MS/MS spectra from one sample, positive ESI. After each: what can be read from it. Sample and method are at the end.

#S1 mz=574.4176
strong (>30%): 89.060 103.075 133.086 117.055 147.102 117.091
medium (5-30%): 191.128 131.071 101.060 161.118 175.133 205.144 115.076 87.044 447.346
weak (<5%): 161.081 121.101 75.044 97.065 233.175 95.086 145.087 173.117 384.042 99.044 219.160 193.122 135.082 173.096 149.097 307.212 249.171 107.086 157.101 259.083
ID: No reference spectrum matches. No formula scored well. Fragments with one fitting formula: 161.118 C8H17O3+, 147.102 C7H15O3+, 133.086 C6H13O3+, 131.071 C6H11O3+, 117.091 C6H13O2+, 117.055 C5H9O3+, 115.076 C6H11O2+, 103.075 C5H11O2+, 101.060 C5H9O2+, 89.060 C4H9O2+, 87.044 C4H7O2+. Observed at 7.3 min.

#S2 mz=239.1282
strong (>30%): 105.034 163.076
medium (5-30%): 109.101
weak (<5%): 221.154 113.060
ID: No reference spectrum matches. No formula scored well. Fragments with one fitting formula: 109.101 C8H13+. Observed at 7.3 min.

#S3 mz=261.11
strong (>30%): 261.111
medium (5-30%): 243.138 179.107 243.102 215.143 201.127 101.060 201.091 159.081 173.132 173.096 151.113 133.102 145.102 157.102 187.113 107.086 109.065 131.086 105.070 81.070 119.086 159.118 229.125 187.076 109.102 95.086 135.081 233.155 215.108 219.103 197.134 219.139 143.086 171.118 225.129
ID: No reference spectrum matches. No formula scored well. Fragments with one fitting formula: 159.118 C12H15+, 145.102 C11H13+, 135.081 C9H11O+, 133.102 C10H13+, 131.086 C10H11+, 119.086 C9H11+, 109.102 C8H13+, 109.065 C7H9O+, 107.086 C8H11+, 105.070 C8H9+, 101.060 C5H9O2+, 95.086 C7H11+, 81.070 C6H9+. Observed at 7.4 min.

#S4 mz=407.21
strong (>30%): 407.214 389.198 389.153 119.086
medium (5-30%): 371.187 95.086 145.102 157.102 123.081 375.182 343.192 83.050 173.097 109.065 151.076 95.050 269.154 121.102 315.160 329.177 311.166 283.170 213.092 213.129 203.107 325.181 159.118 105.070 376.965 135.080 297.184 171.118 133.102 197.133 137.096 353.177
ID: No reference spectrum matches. No formula scored well. Fragments with one fitting formula: 145.102 C11H13+, 137.096 C9H13O+, 135.080 C9H11O+, 121.102 C9H13+, 119.086 C9H11+, 109.065 C7H9O+, 105.070 C8H9+, 95.086 C7H11+, 95.050 C6H7O+, 83.050 C5H7O+. Observed at 7.4 min.

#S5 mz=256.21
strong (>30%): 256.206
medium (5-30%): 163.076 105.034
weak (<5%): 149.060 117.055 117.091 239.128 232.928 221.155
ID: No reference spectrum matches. No formula scored well. Observed at 7.6 min.

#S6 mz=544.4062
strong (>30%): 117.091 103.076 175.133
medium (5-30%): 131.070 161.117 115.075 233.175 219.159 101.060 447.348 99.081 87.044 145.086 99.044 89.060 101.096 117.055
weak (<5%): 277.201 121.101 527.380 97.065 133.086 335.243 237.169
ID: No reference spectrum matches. No formula scored well. Fragments with one fitting formula: 161.117 C8H17O3+, 145.086 C7H13O3+, 131.070 C6H11O3+, 117.091 C6H13O2+, 117.055 C5H9O3+, 115.075 C6H11O2+, 103.076 C5H11O2+, 101.096 C6H13O+, 101.060 C5H9O2+, 99.081 C6H11O+, 99.044 C5H7O2+, 89.060 C4H9O2+, 87.044 C4H7O2+. Observed at 7.7 min.

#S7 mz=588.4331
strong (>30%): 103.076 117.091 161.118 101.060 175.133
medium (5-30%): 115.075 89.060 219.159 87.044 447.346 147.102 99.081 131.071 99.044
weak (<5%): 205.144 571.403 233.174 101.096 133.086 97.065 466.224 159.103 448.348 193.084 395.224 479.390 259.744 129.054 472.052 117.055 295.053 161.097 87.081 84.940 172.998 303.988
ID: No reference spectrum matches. No formula scored well. Fragments with one fitting formula: 161.118 C8H17O3+, 147.102 C7H15O3+, 131.071 C6H11O3+, 117.091 C6H13O2+, 115.075 C6H11O2+, 103.076 C5H11O2+, 101.060 C5H9O2+, 99.081 C6H11O+, 99.044 C5H7O2+, 89.060 C4H9O2+, 87.044 C4H7O2+. Observed at 7.7 min.

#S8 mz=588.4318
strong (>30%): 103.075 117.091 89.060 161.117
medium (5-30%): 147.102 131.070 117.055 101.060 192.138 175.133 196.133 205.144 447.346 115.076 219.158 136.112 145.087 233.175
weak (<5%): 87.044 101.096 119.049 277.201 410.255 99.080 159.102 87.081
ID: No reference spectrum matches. No formula scored well. Fragments with one fitting formula: 161.117 C8H17O3+, 147.102 C7H15O3+, 145.087 C7H13O3+, 136.112 C9H14N+, 131.070 C6H11O3+, 117.091 C6H13O2+, 117.055 C5H9O3+, 115.076 C6H11O2+, 103.075 C5H11O2+, 101.060 C5H9O2+, 89.060 C4H9O2+. Observed at 7.8 min.

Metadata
Source given for the study: environmental samples
Acquired on: Q Exactive
Preparation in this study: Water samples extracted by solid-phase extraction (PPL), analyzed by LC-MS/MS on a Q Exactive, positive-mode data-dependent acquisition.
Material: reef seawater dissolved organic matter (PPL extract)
Extract: solid-phase extraction (PPL)
Setting: coral reef, Moorea
Project: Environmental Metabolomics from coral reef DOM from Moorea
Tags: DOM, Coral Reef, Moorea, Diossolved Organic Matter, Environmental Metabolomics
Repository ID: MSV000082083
